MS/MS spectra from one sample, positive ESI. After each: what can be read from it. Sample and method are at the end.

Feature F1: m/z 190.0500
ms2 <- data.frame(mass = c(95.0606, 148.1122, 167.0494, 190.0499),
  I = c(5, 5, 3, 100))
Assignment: Ion formula probably C10H8NO3+. This scan alone may not settle the call. Observed at 66 s.

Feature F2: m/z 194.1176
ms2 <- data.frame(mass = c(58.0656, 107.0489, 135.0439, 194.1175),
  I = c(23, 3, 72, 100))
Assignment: Tentatively (4-carboxyphenyl)methyl-trimethylazanium, C[N+](C)(C)Cc1ccc(C(=O)O)cc1 (C11H16NO2, [M]+). Estimated probability 0.58. Observed at 71 s.
Possible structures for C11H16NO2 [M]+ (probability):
  (4-carboxyphenyl)methyl-trimethylazanium, C[N+](C)(C)Cc1ccc(C(=O)O)cc1 (0.58)
  (3-carboxyphenyl)methyl-trimethylazanium, C[N+](C)(C)Cc1cccc(C(=O)O)c1 (0.06)
  not listed (0.36)
Assigned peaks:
  58.0656 = C3H8N+
  135.0439 = C8H7O2+ (loss of C3H9N)
  194.1175 = C11H16NO2+ (precursor)

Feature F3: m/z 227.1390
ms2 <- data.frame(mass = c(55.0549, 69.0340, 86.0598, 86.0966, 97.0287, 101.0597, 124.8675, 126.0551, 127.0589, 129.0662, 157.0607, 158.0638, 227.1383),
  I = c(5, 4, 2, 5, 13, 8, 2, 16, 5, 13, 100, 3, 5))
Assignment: Tentatively pentobarbital, CCCC(C)C1(CC)C(=O)NC(=O)NC1=O (C11H18N2O3, [M+H]+). Estimated probability 0.62. Observed at 73 s.
Possible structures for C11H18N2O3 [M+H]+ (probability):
  pentobarbital, CCCC(C)C1(CC)C(=O)NC(=O)NC1=O (0.62)
  Amobarbital, CCC1(CCC(C)C)C(=O)N=C(O)NC1=O (0.14)
  5-ethyl-5-pentan-3-yl-1,3-diazinane-2,4,6-trione, CCC(CC)C1(CC)C(=O)NC(=O)NC1=O (0.08)
  not listed (0.16)
Assigned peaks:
  55.0549 = C4H7+
  69.0340 = C4H5O+
  86.0966 = C5H12N+
  97.0287 = C5H5O2+
  101.0597 = C5H9O2+
  126.0551 = C6H8NO2+
  129.0662 = C5H9N2O2+ (loss of C6H10O)
  157.0607 = C6H9N2O3+ (loss of C5H10)
  227.1383 = C11H19N2O3+ (precursor)

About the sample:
Organism: Rattus norvegicus
Instrument: Q Exactive
Study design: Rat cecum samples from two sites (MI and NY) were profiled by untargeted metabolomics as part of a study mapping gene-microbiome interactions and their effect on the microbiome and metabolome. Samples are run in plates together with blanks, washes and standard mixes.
Sample metadata: setting: site MI; extract: 50% MeOH; method: C18 reverse phase, positive mode, Q Exactive; material: cecum
Study: CMI - SEED - Cecum Metabolomics
